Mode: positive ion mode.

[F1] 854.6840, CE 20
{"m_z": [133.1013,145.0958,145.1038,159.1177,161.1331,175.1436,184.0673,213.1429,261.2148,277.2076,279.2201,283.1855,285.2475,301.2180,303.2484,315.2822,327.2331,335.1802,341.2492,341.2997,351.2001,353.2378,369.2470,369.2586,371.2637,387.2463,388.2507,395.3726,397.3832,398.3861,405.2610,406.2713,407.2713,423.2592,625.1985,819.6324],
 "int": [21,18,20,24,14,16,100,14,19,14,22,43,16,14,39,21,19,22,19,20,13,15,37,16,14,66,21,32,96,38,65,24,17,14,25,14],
 "label": ["C10H13+","","","C12H15+","C12H17+","","","","","","","","","C20H29O2+","","","C22H31O2+","C26H23+","C23H33O2+","","","","","C28H33+","","","","","C29H49+","","","","C31H35+","","",""]}
-> Composition C53H92NO7+; not identified further. A better scan would help confirm this. (p = 0.95). RT = 5.7 min

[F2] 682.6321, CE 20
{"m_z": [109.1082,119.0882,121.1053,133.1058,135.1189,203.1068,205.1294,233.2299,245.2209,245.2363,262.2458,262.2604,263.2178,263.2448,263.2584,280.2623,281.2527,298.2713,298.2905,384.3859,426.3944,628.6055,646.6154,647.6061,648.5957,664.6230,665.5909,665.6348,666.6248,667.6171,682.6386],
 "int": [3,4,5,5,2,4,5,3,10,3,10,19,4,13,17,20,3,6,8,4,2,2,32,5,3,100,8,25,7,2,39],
 "label": ["","","","","","","","","","","","","","","","C18H34NO+","","C18H36NO2+","","C24H50NO2+","","","C42H80NO3+ (2 H2O lost)","","","C42H82NO4+ (H2O lost)","","","","","C42H84NO5+ precursor"]}
-> Ion C42H84NO5+, likely [M+H]+ of C42H83NO5; structure open. (p = 0.74). RT = 5.8 min

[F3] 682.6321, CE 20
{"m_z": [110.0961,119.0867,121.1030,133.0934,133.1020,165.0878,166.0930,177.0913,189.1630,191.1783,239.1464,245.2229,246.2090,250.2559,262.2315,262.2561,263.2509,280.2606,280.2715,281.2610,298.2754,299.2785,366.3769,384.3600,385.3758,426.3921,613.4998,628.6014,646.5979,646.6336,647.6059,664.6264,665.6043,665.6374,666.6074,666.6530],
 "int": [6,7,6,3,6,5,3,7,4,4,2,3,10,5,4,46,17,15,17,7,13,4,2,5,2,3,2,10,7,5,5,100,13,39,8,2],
 "label": ["C7H12N+","C9H11+","","","C10H13+","","","C11H13O2+","","","","","C13H28NO3+","","","","","C18H34NO+","","","C18H36NO2+","","","","","","","C42H78NO2+ (3 H2O lost)","","","","C42H82NO4+ (H2O lost)","C42H81O5+ (NH3 lost)","","C41H80NO5+ (CH4 lost)",""]}
-> Ion formula probably C42H84NO5+. Class: Sphingolipids. (p = 0.81). RT = 5.8 min

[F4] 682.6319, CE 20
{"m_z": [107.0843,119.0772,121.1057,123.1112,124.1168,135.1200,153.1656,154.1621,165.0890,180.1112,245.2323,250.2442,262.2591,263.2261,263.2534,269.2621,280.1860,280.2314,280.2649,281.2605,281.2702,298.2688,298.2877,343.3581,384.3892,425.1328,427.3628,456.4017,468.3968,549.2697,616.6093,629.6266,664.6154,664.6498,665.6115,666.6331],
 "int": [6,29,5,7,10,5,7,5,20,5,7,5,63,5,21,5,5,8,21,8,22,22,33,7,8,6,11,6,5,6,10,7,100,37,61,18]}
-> Ion formula probably C42H84NO5+. RT = 5.8 min

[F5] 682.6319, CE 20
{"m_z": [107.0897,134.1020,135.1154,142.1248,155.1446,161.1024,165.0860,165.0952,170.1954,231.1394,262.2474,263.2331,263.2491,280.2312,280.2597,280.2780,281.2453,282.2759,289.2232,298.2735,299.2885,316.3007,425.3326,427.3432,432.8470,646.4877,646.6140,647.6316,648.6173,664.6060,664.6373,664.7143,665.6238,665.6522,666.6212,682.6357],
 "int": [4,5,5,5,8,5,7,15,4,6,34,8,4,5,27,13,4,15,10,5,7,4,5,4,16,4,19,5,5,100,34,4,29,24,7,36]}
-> Ion formula probably C42H84NO5+. Much of the strong signal is not assigned to this ion. RT = 5.8 min

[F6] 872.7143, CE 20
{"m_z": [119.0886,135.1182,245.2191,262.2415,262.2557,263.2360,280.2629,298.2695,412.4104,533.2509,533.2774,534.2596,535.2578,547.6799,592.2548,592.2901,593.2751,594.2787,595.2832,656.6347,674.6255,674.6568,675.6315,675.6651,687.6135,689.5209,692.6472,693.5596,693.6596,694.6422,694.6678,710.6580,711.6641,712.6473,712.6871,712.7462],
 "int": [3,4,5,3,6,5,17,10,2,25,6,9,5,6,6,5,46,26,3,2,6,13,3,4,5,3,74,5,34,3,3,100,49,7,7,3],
 "label": ["","C10H15+","","","C18H32N+","C18H31O+","C18H34NO+","","","","","","","","","","","","","","C40H84NO6+","C48H84N+","","","C41H83O7+","","","","C48H85O2+","","","","","C43H86NO6+","C44H90NO5+",""]}
-> Ion C50H98NO10+, likely [M+H]+ of C50H97NO10; structure open. A better scan would help confirm this. (p = 0.92). RT = 5.8 min

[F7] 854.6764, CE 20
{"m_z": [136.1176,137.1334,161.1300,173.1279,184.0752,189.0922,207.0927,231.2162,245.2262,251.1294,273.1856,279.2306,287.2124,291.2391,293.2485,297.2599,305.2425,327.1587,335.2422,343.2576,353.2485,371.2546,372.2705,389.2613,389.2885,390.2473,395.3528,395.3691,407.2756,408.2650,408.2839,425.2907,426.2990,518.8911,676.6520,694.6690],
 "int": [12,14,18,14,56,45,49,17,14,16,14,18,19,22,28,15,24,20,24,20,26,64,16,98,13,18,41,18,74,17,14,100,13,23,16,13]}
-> By mass alone: 137.1334 C10H17+. RT = 5.8 min

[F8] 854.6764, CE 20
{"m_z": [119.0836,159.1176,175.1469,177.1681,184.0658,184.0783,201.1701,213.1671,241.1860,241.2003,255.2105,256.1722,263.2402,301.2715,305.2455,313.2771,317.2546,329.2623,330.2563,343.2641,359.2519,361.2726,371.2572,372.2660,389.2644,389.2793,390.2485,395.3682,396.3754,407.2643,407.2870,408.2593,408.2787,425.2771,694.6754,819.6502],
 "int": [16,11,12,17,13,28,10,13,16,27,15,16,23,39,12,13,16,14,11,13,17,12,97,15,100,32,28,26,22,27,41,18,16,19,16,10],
 "label": ["","C12H15+","C13H19+","","","","","","","","C19H27+","C17H22NO+","","C18H37O3+","C20H33O2+","","","","","C23H35O2+","","C23H37O3+","C24H35O3+","","C24H37O4+","","C19H36NO7+","C29H47+","","","","","C23H38NO5+","","","C53H87O6+ (H2O + NH3 lost)"]}
-> Composition C53H92NO7+; not identified further. A better scan would help confirm this. (p = 0.92). RT = 5.8 min

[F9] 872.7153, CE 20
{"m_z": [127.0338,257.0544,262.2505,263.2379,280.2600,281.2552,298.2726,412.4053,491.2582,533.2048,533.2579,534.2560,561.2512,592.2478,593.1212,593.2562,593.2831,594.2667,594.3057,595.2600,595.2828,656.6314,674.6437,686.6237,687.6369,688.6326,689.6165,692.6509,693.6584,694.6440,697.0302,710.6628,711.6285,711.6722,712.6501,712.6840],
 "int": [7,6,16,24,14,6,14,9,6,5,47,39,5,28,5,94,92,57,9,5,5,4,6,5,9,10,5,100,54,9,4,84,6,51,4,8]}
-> Composition C50H98NO10+; not identified further. A better scan would help confirm this. RT = 5.8 min

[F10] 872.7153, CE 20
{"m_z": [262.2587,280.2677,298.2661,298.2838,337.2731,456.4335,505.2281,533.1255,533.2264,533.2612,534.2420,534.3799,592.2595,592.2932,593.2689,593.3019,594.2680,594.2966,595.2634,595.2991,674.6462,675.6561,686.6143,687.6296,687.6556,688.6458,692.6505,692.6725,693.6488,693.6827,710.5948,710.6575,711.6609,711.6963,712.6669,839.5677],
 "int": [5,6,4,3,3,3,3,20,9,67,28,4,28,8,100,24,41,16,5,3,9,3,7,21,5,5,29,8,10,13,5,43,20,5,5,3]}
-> Ion formula probably C50H98NO10+. RT = 5.9 min

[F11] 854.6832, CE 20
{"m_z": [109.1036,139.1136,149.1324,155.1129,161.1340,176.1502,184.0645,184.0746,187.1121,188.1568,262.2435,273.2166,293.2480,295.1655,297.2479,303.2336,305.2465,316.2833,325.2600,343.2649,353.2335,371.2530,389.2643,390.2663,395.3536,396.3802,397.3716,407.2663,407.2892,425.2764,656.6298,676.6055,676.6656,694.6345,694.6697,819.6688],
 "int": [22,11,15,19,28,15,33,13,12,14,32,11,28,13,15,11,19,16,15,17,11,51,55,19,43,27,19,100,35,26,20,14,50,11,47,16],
 "label": ["","","C11H17+","","C12H17+","","","C12H10NO+","C13H15O+","","","","C19H33O2+","","","C20H31O2+","C20H33O2+","C18H38NO3+","","C23H35O2+","C20H33O5+","","C24H37O4+","","C25H47O3+","C25H50NO2+","","","","","C44H82NO2+","","C44H86NO3+","","",""]}
-> Ion formula probably C53H92NO7+. A better scan would help confirm this. (p = 0.84). RT = 5.9 min

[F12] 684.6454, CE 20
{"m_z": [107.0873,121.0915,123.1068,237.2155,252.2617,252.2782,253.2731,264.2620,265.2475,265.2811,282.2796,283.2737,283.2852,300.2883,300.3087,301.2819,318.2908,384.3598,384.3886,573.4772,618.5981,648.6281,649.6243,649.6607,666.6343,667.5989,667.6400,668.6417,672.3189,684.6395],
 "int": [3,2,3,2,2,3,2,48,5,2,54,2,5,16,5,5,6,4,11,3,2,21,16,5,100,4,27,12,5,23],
 "label": ["","","","","","","","","","","C18H36NO+","","","C18H38NO2+","","","","","","","","C42H82NO3+ (2 H2O lost)","","","C42H84NO4+ (H2O lost)","","","","",""]}
-> A weak lead: Cer 42:0;O4, C42H85NO5, [M+H]+. (p = 0.51). RT = 5.9 min

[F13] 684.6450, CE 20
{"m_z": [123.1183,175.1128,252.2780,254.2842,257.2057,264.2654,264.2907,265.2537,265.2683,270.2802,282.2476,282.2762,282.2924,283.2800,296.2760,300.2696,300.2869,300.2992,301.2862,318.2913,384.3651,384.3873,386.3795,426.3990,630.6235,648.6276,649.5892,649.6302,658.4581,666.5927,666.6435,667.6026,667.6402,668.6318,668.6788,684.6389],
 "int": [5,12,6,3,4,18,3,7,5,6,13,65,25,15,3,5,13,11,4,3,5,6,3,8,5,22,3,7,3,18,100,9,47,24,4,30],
 "label": ["C9H15+","C12H15O+","","","","","","C18H33O+","","C17H36NO+","","C18H36NO+","","","","C21H34N+","C18H38NO2+","","","","","C24H50NO2+","","C26H52NO3+","C42H80NO2+ (3 H2O lost)","C42H82NO3+ (2 H2O lost)","","","","","C42H84NO4+ (H2O lost)","","","","",""]}
-> Ion C42H86NO5+, likely [M+H]+ of C42H85NO5; structure open. (p = 0.94). RT = 5.9 min

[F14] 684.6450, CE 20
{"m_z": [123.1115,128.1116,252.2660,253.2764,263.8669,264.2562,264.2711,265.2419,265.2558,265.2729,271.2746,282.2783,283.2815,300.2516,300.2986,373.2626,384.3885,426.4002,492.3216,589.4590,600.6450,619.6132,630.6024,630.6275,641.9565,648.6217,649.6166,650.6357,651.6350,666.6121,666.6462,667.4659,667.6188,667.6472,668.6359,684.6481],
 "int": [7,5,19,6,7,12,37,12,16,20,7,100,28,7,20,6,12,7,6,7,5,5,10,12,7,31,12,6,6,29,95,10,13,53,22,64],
 "label": ["","","C17H34N+","","","","C18H34N+","","","","","C18H36NO+","","C17H34NO3+","","","","","","","","","C38H80NO5+ (C4H6 lost)","","","C42H82NO3+ (2 H2O lost)","C42H81O4+ (H2O + NH3 lost)","","","","C42H84NO4+ (H2O lost)","","C42H83O5+ (NH3 lost)","","","C42H86NO5+ precursor"]}
-> Ion C42H86NO5+, likely [M+H]+ of C42H85NO5; structure open. (p = 0.93). RT = 5.9 min

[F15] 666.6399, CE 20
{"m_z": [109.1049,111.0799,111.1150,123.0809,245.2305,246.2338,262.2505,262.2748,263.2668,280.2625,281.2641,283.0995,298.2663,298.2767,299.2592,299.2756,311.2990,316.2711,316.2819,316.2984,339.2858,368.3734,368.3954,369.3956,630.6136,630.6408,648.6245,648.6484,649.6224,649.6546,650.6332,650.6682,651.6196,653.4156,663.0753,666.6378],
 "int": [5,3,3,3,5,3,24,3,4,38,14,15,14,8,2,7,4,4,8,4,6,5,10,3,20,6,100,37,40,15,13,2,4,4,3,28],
 "label": ["","","","","","","C18H32N+","","","C18H34NO+","","","","C18H36NO2+","","C22H35+","","","C18H38NO3+","C22H38N+","C21H39O3+","","","","C42H80NO2+ (2 H2O lost)","","C42H82NO3+ (H2O lost)","","","","","","","","","C42H84NO4+ precursor"]}
-> A weak lead: Cer 42:1;O3, C42H83NO4, [M+H]+. (p = 0.50). RT = 5.9 min

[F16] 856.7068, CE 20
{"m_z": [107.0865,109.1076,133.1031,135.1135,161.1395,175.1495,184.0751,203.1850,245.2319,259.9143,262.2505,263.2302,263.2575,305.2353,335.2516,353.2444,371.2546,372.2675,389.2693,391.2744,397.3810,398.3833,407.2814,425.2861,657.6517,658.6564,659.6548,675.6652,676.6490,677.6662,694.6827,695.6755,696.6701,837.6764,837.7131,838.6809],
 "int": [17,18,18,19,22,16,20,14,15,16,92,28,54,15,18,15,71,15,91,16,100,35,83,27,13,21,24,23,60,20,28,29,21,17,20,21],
 "label": ["C8H11+","","","","","C13H19+","C12H10NO+","","","","C18H32N+","","","","","C24H33O2+","C24H35O3+","C27H34N+","C24H37O4+","","C29H49+","","C24H39O5+","","C45H85O2+","C44H84NO2+","C48H83+","C45H87O3+","","","C48H88NO+","C48H87O2+","C47H86NO2+","","",""]}
-> Composition C53H94NO7+; not identified further. A better scan would help confirm this. (p = 0.98). RT = 5.9 min

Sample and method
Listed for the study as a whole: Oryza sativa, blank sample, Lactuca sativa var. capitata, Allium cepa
Acquired on: Waters Xevo G2 Q-Tof
Sample: tissue: leaf, stem; organism: Cucumis melo; growth med: soil (promix and vermiculite)
Project: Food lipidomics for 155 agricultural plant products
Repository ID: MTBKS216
